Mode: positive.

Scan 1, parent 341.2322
1) 81.070 , 18 = C6H9+
2) 95.086 , 18 = C7H11+
3) 107.086 , 14 = C8H11+
4) 109.065 , 19 = C7H9O+
5) 119.085 , 14 = C9H11+
6) 121.065 , 44 = C8H9O+
7) 121.101 , 20 = C9H13+
8) 131.086 , 14 = C10H11+
9) 133.101 , 15 = C10H13+
10) 147.117 , 16 = C11H15+ loss of C8H18O5
11) 149.096 , 100 = C10H13O+ loss of C9H20O4
12) 171.117 , 17 = C13H15+ loss of C6H18O5
13) 189.127 , 17
14) 207.138 , 21 = C13H19O2+ loss of C6H14O3
15) 245.191 , 14 = C17H25O+ loss of C2H8O4
16) 249.149 , 14
17) 249.186 , 18 = C16H25O2+ loss of C3H8O3
18) 263.200 , 41 = C17H27O2+ loss of C2H6O3
19) 273.186 , 35 = C18H25O2+ loss of CH8O3
20) 281.154 , 20
21) 281.175 , 14 = C16H25O4+ loss of C3H8O
22) 291.160 , 14
23) 291.196 , 78 = C18H27O3+ loss of CH6O2
24) 295.170 , 14
25) 305.211 , 17 = C19H29O3+ loss of 2 H2O
26) 309.149 , 17
27) 309.170 , 23
28) 309.206 , 19 = C18H29O4+ loss of CH4O
Which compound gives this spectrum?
Best ion formula, uncertain: C19H33O5+. RT 1171 s.

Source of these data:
Source given for the study: environmental samples
Run details: method: laboratory 24; material: algae extract 15% in marine DOM; extract: PPL solid-phase extraction
Data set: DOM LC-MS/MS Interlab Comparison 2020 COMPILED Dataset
